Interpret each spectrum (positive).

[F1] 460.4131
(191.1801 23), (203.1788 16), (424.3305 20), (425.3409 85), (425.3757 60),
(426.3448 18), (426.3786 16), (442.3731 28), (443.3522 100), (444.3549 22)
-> Mass differences fit H2O + NH3 to 425.3757. No confident formula. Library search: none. RT = 724 s

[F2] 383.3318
(133.1022 12), (135.1190 13), (161.1337 32), (163.1465 17), (175.1479 34),
(189.1646 16), (191.1781 49), (203.1794 18), (365.3185 25) "C27H41+", (383.3301 100) "C27H43O+ precursor"
-> Ion formula C27H43O+; adduct and structure open. Confidence 0.99. RT = 704 s

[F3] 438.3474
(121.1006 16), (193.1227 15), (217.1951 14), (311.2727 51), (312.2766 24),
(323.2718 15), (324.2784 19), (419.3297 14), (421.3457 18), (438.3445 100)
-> Ion formula C30H45O2+; adduct and structure open. The selected precursor is its M+1 isotope peak. Confidence 0.94. RT = 718 s

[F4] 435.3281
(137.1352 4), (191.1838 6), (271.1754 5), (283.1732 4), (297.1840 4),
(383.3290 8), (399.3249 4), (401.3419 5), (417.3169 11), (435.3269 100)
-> Best ion formula, uncertain: C30H43O2+. RT = 725 s

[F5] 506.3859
(109.1008 15) "C8H13+", (429.3370 37) "C28H45O3+", (437.3402 24), (453.3377 26) "C30H45O3+", (455.3536 100),
(456.3557 20), (470.3375 16) "C30H46O4+•", (471.3465 63) "C30H47O4+", (489.3563 63) "C30H49O5+", (506.3850 68) "C30H52NO5+ precursor"
-> Best ion formula, uncertain: C30H52NO5+. Confidence 0.75. RT = 694 s

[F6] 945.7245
(191.1795 17), (205.1944 8) "C15H25+", (217.1957 8) "C16H25+", (409.3474 9) "C29H45O+", (427.3579 100) "C29H47O2+",
(428.3616 25), (455.3524 69) "C30H47O3+", (456.3556 25), (473.3627 24) "C30H49O4+", (474.3664 7)
-> Best ion formula, uncertain: C60H97O8+. Confidence 0.71. RT = 709 s

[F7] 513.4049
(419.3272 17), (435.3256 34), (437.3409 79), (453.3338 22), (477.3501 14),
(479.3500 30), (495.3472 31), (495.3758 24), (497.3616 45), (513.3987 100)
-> No confident formula. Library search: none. RT = 700 s

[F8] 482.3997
(175.1477 5), (191.1799 4), (193.1581 5) "C13H21O+", (203.1789 5), (205.1955 6) "C15H25+",
(423.3624 100) "C30H47O+", (424.3668 19), (441.3691 5), (465.3407 4), (482.3965 14) "C32H52NO2+ precursor"
-> Best ion formula, uncertain: C32H52NO2+. This ion alone may not settle the call. Confidence 0.79. RT = 713 s

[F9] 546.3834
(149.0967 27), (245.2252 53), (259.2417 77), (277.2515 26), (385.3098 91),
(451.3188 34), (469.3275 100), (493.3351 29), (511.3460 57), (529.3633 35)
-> Mass differences fit H2O + NH3 to 511.3460. By mass alone: 149.0967 C10H13O+. No confident formula. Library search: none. RT = 725 s

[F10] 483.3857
(163.1472 11), (191.1794 16), (217.1947 28) "C16H25+", (233.1899 65) "C16H25O+", (405.3526 13) "C30H45+",
(407.3315 16) "C29H43O+", (423.3618 100) "C30H47O+", (424.3652 20), (465.3435 14), (483.3827 84) "C32H51O3+ precursor"
-> Likely formula C32H50O3 ([M+H]+, ion C32H51O3+). Class: Prenol lipids. Confidence 0.85. RT = 728 s

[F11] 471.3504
(217.1951 15) "C16H25+", (411.3265 8) "C28H43O2+", (425.3401 18) "C29H45O2+", (435.3295 19), (436.3363 9),
(437.3405 24), (453.3369 100) "C30H45O3+", (454.3411 34), (455.3517 32), (471.3473 92) "C30H47O4+ precursor"
-> Likely formula C30H46O4 ([M+H]+, ion C30H47O4+). Confidence 0.77. RT = 705 s

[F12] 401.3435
(149.1335 23), (161.1330 32), (163.1474 23), (175.1476 28), (189.1638 20),
(191.1801 48), (193.1581 27) "C13H21O+", (207.1745 60) "C14H23O+", (383.3320 100) "C27H43O+", (401.3417 79) "C27H45O2+ precursor"
-> Likely formula C27H44O2 ([M+H]+, ion C27H45O2+). Confidence 0.80. RT = 730 s.
Structure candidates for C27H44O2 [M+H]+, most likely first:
  0.10 CC1(C)C(O)CCC2(C)C1CCC1(C)C2CCC2C1(C)CCC1(C)CCC3OC321
  0.09 CC12CCC(=O)C1C1CCC3C4(C)CCC(O)C(C)(C)C4CCC3(C)C1(C)CC2
  0.81 other

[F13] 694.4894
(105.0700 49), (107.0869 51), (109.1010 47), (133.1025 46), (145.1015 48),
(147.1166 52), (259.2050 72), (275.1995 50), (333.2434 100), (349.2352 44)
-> By mass alone: 147.1166 C11H15+, 145.1015 C11H13+, 109.1010 C8H13+, 105.0700 C8H9+. No confident formula. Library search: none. RT = 714 s

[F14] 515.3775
(421.3474 16) "C30H45O+", (437.3405 22) "C30H45O2+", (439.3564 13) "C30H47O2+", (441.3367 13) "C29H45O3+", (455.3521 100) "C30H47O3+",
(456.3532 15), (481.3666 15), (497.3638 16) "C32H49O4+", (499.3768 32), (515.3733 30) "C32H51O5+ precursor"
-> Likely formula C32H50O5 ([M+H]+, ion C32H51O5+). Confidence 0.72. RT = 729 s

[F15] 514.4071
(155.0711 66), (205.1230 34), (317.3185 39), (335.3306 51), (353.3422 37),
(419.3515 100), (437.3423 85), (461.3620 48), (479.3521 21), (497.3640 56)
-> By mass alone: 155.0711 C8H11O3+. No confident formula. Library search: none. RT = 733 s

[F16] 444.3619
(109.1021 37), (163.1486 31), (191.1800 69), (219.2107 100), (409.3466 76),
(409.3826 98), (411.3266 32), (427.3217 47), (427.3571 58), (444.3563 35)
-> By mass alone: 109.1021 C8H13+. No confident formula. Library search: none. RT = 726 s

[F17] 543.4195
(205.1941 14) "C15H25+", (405.3528 43) "C30H45+", (406.3549 19), (423.3628 100) "C30H47O+", (424.3659 68),
(465.3721 17) "C32H49O2+", (466.3761 15) "C27H50N2O4+•", (483.3868 64), (484.3894 57) "C32H52O3+•", (543.4151 87) "C33H55N2O4+ precursor"
-> Best ion formula, uncertain: C33H55N2O4+. This ion alone may not settle the call. Confidence 0.76. RT = 727 s

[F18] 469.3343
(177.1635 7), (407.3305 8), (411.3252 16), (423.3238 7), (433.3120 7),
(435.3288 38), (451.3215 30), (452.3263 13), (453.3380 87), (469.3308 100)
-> Ion formula C30H45O4+; adduct and structure open. RT = 701 s

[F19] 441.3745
(191.1799 9), (201.1635 6) "C15H21+", (203.1796 8), (217.1951 12) "C16H25+", (313.2524 8) "C22H33O+",
(423.3273 38), (423.3604 42) "C30H47O+", (424.3322 9), (424.3646 8), (441.3724 100) "C30H49O2+ precursor"
-> Likely formula C30H48O2 ([M+H]+, ion C30H49O2+). Class: Prenol lipids. Confidence 0.84. RT = 717 s

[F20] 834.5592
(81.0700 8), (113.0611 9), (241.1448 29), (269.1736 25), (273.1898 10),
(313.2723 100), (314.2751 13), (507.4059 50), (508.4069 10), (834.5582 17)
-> By mass alone: 81.0700 C6H9+. No confident formula. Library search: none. RT = 722 s

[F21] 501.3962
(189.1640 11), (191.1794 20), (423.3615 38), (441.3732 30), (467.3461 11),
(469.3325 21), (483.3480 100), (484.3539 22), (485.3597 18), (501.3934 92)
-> Best ion formula, uncertain: C32H53O4+. RT = 716 s

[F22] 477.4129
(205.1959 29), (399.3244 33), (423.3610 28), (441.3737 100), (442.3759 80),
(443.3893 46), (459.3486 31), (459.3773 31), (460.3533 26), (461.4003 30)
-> Best ion formula, uncertain: C30H54NO3+. The selected precursor is its M+1 isotope peak. RT = 725 s

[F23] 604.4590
(149.1325 4), (171.1010 8) "C9H15O3+", (189.1131 8) "C9H17O4+", (191.1798 21), (205.1961 4),
(209.1528 9) "C13H21O2+", (247.1689 6) "C16H23O2+", (261.1858 4), (399.3259 100) "C27H43O2+", (400.3292 17)
-> Best ion formula, uncertain: C36H62NO6+. Confidence 0.57. RT = 695 s

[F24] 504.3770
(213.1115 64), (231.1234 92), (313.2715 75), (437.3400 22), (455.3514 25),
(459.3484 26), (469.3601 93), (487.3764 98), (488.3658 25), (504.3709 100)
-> No confident formula. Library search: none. RT = 704 s

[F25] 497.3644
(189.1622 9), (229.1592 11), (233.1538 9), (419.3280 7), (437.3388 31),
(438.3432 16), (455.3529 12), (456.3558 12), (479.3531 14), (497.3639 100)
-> Mass differences fit H2O to 479.3531, C2H2O to 455.3529. No confident formula. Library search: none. RT = 712 s

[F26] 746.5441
(126.0912 30) "C7H12NO+", (138.0915 90) "C8H12NO+", (156.1019 21) "C8H14NO2+", (272.2579 43) "C16H34NO2+", (392.3145 23) "C24H42NO3+",
(410.3260 100) "C24H44NO4+", (532.4716 87) "C34H62NO3+", (548.4664 31) "C34H62NO4+", (566.4777 82) "C34H64NO5+", (728.5316 47) "C40H74NO10+"
-> A weak lead: HexCer 34:2;O5, C40H75NO11, [M+H]+. Confidence 0.55. RT = 708 s

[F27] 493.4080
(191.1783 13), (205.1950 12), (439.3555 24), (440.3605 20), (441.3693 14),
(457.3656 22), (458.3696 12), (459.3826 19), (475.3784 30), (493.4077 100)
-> Likely formula C30H50O4 ([M+NH4]+, ion C30H54NO4+). The selected precursor is its M+1 isotope peak. Confidence 0.75. RT = 695 s

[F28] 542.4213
(161.1335 10), (217.1595 17) "C15H21O+", (277.1799 15) "C17H25O3+", (405.3534 56) "C30H45+", (406.3555 14),
(423.3618 100) "C30H47O+", (424.3683 19) "C30H48O+•", (465.3752 27) "C32H49O2+", (483.3832 41) "C32H51O3+", (484.3838 9)
-> Best ion formula, uncertain: C34H56NO4+. Confidence 0.81. RT = 730 s

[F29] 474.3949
(177.1636 13) "C13H21+", (401.3413 19) "C27H45O2+", (421.3459 18) "C30H45O+", (438.3436 21), (439.3568 87) "C30H47O2+",
(440.3583 19), (456.3550 25), (457.3669 100) "C30H49O3+", (458.3685 15), (474.3917 40) "C30H52NO3+ precursor"
-> Ion formula C30H52NO3+; adduct and structure open. This scan alone may not settle the call. Confidence 0.93. RT = 691 s

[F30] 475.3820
(205.1946 31) "C15H25+", (401.3411 51) "C27H45O2+", (429.3729 30) "C29H49O2+", (439.3565 47) "C30H47O2+", (440.3592 31),
(441.3708 20), (457.3668 100) "C30H49O3+", (458.3703 40), (459.3515 22), (459.3793 23)
-> Best ion formula, uncertain: C30H51O4+. Confidence 0.85. RT = 689 s

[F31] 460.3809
(191.1785 8), (407.3316 9) "C29H43O+", (424.3279 8), (424.3625 11), (425.3416 78) "C29H45O2+",
(426.3443 15), (442.3727 17), (443.3524 100) "C29H47O3+", (444.3557 20), (460.3801 25) "C29H50NO3+ precursor"
-> Likely formula C29H46O3 ([M+NH4]+, ion C29H50NO3+). Confidence 0.85. RT = 709 s

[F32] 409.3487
(109.1010 15) "C8H13+", (123.1174 9), (187.1476 11) "C14H19+", (205.1569 10), (205.1944 17) "C15H25+",
(217.1961 11) "C16H25+", (219.2074 12), (313.2508 11) "C22H33O+", (391.3411 14), (409.3466 100) "C29H45O+ precursor"
-> Best ion formula, uncertain: C29H45O+. Confidence 0.66. RT = 710 s

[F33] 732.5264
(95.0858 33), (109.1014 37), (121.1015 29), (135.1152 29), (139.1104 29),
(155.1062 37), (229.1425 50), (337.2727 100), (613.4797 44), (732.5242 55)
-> By mass alone: 109.1014 C8H13+, 95.0858 C7H11+. No confident formula. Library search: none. RT = 694 s

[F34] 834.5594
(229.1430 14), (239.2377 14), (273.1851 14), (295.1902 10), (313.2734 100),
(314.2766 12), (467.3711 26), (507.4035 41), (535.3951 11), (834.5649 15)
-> No confident formula. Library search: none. RT = 686 s

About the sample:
Source given for the study: eudicotyledons
MS platform: Maxis II q-TOF
Study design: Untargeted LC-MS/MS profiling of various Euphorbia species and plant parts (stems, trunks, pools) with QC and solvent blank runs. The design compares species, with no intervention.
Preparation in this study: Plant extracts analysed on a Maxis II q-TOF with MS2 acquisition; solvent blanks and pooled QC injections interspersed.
Study: Various plant parts
